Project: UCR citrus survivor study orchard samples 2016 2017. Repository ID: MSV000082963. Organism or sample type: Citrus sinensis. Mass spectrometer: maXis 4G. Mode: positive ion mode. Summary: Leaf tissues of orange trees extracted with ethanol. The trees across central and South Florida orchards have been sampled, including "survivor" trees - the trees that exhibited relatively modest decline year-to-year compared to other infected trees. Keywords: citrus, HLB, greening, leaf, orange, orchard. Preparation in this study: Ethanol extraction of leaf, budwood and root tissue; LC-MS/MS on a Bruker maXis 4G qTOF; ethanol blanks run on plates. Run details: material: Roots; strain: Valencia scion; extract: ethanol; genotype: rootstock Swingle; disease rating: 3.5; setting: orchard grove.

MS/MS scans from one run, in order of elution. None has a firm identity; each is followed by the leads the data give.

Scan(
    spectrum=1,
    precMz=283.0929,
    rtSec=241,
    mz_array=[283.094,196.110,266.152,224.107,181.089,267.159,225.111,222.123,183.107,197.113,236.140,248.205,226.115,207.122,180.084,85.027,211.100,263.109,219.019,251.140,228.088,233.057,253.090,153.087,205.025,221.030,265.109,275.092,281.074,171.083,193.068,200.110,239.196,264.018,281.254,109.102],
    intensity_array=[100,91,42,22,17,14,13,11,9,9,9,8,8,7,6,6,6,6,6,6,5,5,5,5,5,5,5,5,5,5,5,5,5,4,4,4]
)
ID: Tentative composition C15H16NaO4+. This ion alone may not settle the call.

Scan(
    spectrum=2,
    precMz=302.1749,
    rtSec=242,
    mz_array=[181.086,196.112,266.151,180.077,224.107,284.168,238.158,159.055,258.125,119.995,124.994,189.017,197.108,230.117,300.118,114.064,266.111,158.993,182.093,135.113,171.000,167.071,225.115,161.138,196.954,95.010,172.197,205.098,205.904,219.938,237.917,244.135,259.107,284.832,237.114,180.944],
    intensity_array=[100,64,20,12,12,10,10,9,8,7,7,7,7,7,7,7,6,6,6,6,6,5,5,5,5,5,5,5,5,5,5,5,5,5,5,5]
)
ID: Ion C18H24NO3+, likely [M+H]+ of C18H23NO3; structure open.
Annotated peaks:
  167.071 = C9H11O3+ (C9H13N lost)
  181.086 = C10H13O3+ (C8H11N lost)
  196.112 = C14H14N+ (C4H10O3 lost)
  224.107 = C15H14NO+ (C3H10O2 lost)
  230.117 = C14H16NO2+ (C4H8O lost)
  238.158 = C17H20N+ (CH2O2 + H2O lost)
  266.151 = C18H20NO+ (2 H2O lost)
Chance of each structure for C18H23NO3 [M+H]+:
  4-ethyl-N-[(3,4,5-trimethoxyphenyl)methyl]aniline, CCc1ccc(NCc2cc(OC)c(OC)c(OC)c2)cc1, p=0.13
  COc1cc(CNCc2ccc(C)cc2)cc(OC)c1OC, p=0.08
  3,4-dimethyl-N-[(3,4,5-trimethoxyphenyl)methyl]aniline, COc1cc(CNc2ccc(C)c(C)c2)cc(OC)c1OC, p=0.04
  other, p=0.75

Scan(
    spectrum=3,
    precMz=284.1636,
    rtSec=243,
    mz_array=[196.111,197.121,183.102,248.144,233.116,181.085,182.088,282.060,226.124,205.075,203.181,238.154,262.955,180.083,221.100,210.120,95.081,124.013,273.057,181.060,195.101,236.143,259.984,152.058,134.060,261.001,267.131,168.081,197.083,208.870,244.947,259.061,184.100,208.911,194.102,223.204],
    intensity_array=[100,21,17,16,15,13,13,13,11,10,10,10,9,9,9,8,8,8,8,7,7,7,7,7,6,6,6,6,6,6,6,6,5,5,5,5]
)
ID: Ion C18H22NO2+, likely [M+H]+ of C18H21NO2; structure open.
Annotated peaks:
  134.060 = C8H8NO+ (C10H14O lost)
  168.081 = C12H10N+ (C6H12O2 lost)
  196.111 = C14H14N+ (C4H8O2 lost)
  236.143 = C17H18N+ (CH4O2 lost)
  248.144 = C18H18N+ (2 H2O lost)

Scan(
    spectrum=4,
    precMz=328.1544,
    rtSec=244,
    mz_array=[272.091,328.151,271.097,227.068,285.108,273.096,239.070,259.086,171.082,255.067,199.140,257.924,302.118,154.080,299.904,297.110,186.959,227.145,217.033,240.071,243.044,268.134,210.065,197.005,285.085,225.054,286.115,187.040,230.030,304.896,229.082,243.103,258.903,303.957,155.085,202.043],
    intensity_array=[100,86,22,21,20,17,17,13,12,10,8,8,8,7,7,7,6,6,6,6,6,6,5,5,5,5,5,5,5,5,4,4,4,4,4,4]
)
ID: Ion C19H22NO4+, likely [M+H]+ of C19H21NO4; structure open.
Annotated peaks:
  155.085 = C12H11+ (C7H11NO4 lost)
  225.054 = C14H9O3+ (C5H13NO lost)
  227.068 = C14H11O3+ (C5H11NO lost)
  239.070 = C15H11O3+ (C4H11NO lost)
  268.134 = C17H18NO2+ (C2H4O2 lost)
  271.097 = C16H15O4+ (C3H7N lost)
  272.091 = C15H14NO4+ (C4H8 lost)
  297.110 = C18H17O4+ (CH5N lost)
  328.151 = precursor

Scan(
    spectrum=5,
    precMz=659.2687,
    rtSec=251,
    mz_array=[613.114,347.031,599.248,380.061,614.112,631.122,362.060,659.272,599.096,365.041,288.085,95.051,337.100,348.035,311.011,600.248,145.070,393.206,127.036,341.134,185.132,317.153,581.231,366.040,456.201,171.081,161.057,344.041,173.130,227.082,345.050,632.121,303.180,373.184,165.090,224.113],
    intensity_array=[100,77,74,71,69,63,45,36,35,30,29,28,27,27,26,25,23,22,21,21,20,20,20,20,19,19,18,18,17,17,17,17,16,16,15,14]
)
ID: Ion C32H44NaO13+, likely [M+Na]+ of C32H44O13; structure open. This ion alone may not settle the call.
Annotated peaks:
  127.036 = C4H8NaO3+
  161.057 = C8H10NaO2+
  165.090 = C10H13O2+
  171.081 = C12H11O+
  185.132 = C14H17+
  303.180 = C15H27O6+
  659.272 = precursor

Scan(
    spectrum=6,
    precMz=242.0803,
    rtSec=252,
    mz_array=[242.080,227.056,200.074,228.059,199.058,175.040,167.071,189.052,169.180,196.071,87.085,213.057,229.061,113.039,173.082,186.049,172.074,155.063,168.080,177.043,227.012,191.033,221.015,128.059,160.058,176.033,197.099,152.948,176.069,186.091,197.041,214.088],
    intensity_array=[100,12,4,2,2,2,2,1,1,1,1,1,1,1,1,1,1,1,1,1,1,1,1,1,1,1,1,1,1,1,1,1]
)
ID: Tentative composition C14H12NO3+. This scan alone may not settle the call.
Annotated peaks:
  113.039 = C9H5+ (C5H7NO3 lost)
  168.080 = C12H10N+ (C2H2O3 lost)
  172.074 = C11H10NO+ (C3H2O2 lost)
  175.040 = C10H7O3+ (C4H5N lost)
  176.033 = C9H6NO3+ (C5H6 lost)
  176.069 = C10H10NO2+ (C4H2O lost)
  186.091 = C12H12NO+ (C2O2 lost)
  189.052 = C11H9O3+ (C3H3N lost)
  242.080 = precursor

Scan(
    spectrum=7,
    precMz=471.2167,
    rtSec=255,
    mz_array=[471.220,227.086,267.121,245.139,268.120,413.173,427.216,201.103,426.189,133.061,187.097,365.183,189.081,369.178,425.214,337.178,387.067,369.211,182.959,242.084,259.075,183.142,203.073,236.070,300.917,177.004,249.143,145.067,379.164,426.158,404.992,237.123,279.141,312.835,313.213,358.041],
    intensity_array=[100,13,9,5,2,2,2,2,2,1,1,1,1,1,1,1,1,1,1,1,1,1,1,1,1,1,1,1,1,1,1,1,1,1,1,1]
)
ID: Tentative composition C21H36NaO10+. This scan alone may not settle the call.
Annotated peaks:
  133.061 = C7H10NaO+
  187.097 = C9H15O4+
  245.139 = C12H21O5+
  249.143 = C13H22NaO3+
  279.141 = C12H23O7+ (C9H13NaO3 lost)
  313.213 = C19H30NaO2+ (C2H6O8 lost)
  369.211 = C16H33O9+ (C5H3NaO lost)
  413.173 = C18H30NaO9+ (C3H6O lost)
  425.214 = C20H34NaO8+ (CH2O2 lost)
  471.220 = precursor

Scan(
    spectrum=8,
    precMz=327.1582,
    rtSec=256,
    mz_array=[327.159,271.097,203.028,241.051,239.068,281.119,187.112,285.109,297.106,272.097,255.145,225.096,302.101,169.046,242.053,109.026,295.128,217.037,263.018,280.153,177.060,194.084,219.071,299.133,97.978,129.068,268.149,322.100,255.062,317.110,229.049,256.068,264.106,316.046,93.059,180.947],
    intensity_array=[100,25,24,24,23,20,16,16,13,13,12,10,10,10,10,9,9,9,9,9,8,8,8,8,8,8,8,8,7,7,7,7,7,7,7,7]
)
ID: Tentative composition C20H23O4+.
